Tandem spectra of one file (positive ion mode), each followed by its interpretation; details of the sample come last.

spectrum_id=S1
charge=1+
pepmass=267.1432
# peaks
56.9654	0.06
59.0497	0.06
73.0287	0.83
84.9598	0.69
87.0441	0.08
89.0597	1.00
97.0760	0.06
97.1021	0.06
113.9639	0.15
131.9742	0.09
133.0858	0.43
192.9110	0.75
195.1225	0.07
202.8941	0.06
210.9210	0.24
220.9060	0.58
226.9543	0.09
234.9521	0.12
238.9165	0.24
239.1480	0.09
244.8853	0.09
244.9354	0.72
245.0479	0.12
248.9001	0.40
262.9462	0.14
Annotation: Tentative composition C11H23O7+. The call may need more than this one scan. Much of the strong signal is not assigned to this ion. Observed at 406 s.

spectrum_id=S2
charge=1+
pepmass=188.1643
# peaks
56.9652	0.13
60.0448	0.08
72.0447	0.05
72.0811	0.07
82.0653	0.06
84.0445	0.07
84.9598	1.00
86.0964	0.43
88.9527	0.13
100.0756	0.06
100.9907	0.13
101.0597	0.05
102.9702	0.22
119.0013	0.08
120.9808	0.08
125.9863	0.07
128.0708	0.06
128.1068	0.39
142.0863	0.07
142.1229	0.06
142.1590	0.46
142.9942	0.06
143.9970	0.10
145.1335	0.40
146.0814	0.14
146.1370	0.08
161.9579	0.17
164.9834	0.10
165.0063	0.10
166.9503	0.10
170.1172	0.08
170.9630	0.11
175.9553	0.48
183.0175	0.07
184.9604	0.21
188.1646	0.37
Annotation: Ion C10H22NO2+, likely [M+H]+ of C10H21NO2; structure open. Much of the strong signal is not assigned to this ion. Observed at 418 s.

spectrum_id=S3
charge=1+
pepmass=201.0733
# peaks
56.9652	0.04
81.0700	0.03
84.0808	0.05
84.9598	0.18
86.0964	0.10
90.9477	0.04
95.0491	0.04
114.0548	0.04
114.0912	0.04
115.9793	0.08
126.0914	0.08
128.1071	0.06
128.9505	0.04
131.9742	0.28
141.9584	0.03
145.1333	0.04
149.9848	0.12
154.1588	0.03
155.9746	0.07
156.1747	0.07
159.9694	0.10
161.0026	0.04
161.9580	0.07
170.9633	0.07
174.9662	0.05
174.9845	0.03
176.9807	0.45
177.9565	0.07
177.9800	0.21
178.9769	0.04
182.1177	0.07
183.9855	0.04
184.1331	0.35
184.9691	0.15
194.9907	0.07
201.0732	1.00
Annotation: No formula scored well. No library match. Observed at 423 s.

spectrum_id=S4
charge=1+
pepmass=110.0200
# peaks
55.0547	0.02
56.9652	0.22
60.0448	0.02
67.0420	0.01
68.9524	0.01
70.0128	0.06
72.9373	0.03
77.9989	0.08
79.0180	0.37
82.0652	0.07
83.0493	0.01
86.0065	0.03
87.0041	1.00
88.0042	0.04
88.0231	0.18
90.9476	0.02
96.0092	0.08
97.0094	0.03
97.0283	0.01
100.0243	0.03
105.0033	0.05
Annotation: Reads as magnesium adduct ion (MgC2H4N3O+). A better scan would help confirm this. Observed at 428 s.

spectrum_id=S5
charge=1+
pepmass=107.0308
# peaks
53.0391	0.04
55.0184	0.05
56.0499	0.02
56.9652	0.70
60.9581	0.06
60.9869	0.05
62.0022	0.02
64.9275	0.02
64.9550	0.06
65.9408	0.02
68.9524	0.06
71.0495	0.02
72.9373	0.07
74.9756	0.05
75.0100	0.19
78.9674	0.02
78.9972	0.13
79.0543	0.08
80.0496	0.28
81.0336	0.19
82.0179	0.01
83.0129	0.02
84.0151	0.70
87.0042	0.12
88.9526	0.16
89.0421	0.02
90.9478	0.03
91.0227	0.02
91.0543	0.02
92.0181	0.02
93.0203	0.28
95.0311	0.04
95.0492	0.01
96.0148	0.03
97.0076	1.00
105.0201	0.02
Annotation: No formula scored well. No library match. Observed at 433 s.

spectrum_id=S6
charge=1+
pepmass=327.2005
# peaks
56.9655	0.01
73.0287	0.09 C3H5O2+
75.0671	0.01
84.9601	0.02
87.0441	0.03
89.0597	1.00 C4H9O2+
90.9769	0.01
107.0720	0.02
107.0803	0.01
133.0858	0.56 C6H13O3+ (C8H18O5 lost)
177.1129	0.11 C8H17O4+ (C6H14O4 lost)
226.9156	0.06
243.1714	0.02
244.9248	0.04
263.9050	0.17
268.9228	0.02
279.0081	0.02
281.9154	0.02
283.1746	0.10 C12H27O7+ (C2H4O lost)
285.9231	0.02
286.9311	0.13
290.9030	0.02
298.9342	0.10
299.9080	0.03
301.8802	0.02
304.9001	0.10
316.9456	0.02
Annotation: Tentative composition C14H31O8+. This ion alone may not settle the call. Observed at 434 s.

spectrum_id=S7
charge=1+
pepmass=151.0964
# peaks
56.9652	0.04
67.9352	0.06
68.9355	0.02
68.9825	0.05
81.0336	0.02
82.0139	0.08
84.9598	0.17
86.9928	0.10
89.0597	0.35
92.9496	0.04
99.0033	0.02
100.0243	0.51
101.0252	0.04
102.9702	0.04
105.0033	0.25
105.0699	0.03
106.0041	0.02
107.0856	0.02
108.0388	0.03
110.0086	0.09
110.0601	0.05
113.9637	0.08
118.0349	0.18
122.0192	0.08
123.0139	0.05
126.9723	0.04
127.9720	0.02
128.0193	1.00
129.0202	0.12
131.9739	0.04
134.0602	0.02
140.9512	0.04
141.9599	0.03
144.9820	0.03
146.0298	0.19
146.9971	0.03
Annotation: Tentative composition C6H15O4+. May be an in-source fragment. Much of the strong signal is not assigned to this ion. Observed at 438 s.

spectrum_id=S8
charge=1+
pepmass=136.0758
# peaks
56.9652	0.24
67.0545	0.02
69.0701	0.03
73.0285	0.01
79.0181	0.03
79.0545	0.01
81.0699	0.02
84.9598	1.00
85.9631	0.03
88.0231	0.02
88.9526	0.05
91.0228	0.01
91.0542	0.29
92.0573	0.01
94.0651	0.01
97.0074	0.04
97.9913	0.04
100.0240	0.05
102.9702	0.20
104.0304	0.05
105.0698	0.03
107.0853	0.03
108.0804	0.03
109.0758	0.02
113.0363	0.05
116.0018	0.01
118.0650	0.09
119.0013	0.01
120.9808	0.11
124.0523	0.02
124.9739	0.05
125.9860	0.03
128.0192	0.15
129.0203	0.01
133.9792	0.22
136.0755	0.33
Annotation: The ion is C8H10NO+. Much of the strong signal is not assigned to this ion. Observed at 439 s.

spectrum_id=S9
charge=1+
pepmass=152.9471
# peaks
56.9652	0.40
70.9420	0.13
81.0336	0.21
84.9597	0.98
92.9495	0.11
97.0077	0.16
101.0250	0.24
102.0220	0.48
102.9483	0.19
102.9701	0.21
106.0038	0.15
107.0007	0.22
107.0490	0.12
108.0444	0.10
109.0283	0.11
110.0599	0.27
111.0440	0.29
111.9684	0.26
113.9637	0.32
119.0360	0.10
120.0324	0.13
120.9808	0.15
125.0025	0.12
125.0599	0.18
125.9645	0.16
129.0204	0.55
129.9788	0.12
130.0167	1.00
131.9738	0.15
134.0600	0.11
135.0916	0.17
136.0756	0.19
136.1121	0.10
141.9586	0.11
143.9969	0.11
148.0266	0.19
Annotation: No formula scored well. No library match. Observed at 442 s.

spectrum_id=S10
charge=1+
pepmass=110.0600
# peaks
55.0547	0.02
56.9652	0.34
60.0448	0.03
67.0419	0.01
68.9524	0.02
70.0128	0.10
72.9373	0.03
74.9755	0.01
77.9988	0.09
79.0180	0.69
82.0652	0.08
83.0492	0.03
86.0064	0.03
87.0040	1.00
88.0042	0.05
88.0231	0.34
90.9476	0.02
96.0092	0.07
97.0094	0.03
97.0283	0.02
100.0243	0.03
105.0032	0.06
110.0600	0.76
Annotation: The ion is C6H8NO+. May be an in-source fragment. Much of the strong signal is not assigned to this ion. Observed at 444 s.

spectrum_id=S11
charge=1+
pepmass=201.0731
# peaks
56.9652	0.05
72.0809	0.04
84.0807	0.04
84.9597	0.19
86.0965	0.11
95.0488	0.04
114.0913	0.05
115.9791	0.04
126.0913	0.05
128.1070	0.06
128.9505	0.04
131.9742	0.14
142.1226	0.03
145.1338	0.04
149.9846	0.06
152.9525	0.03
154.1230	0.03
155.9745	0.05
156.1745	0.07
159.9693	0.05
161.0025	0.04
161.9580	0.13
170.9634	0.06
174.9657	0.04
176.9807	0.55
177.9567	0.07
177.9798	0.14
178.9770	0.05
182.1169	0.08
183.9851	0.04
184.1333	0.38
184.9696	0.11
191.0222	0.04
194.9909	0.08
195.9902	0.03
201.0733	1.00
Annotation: No formula scored well. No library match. Observed at 454 s.

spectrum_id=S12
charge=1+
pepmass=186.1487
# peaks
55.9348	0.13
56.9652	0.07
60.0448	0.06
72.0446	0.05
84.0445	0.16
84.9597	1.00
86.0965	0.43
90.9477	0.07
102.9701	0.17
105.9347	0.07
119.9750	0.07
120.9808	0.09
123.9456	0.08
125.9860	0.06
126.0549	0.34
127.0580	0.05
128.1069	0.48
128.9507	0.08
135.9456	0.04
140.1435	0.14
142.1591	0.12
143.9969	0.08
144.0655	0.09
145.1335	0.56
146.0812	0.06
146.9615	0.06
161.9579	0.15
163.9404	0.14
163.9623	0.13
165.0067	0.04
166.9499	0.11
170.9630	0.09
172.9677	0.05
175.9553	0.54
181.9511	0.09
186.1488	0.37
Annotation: The ion is C10H20NO2+. Much of the strong signal is not assigned to this ion. Observed at 459 s.

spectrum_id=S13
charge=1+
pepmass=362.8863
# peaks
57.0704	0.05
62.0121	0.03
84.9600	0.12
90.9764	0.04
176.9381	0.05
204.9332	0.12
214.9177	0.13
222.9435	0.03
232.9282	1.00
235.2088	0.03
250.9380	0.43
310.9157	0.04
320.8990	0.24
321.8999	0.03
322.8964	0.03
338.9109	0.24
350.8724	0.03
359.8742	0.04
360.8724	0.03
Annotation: Reads as inorganic or metal-containing ion. Observed at 459 s.

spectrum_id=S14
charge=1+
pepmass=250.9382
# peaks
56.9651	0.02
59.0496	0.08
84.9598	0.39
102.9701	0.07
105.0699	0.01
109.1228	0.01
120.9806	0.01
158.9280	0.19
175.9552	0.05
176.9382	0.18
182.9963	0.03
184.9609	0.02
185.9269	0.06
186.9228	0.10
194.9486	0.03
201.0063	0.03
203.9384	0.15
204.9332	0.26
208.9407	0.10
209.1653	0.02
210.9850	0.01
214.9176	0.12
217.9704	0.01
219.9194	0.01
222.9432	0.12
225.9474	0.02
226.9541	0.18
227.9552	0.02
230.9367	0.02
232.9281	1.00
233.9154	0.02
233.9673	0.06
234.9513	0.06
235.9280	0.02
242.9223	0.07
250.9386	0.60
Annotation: Reads as inorganic or metal-containing ion. Observed at 463 s.

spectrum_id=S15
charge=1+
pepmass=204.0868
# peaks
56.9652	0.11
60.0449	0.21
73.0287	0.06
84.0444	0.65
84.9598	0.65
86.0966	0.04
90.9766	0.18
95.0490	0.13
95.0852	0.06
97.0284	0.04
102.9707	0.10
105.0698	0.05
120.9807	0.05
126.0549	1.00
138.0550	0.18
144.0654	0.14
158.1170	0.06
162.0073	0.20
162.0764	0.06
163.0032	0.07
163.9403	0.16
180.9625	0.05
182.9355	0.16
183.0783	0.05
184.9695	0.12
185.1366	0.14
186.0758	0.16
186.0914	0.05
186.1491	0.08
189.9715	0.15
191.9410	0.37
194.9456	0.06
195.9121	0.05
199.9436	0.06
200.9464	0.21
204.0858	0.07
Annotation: The ion is C8H14NO5+. Observed at 463 s.

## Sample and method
MS platform: Q Exactive
Study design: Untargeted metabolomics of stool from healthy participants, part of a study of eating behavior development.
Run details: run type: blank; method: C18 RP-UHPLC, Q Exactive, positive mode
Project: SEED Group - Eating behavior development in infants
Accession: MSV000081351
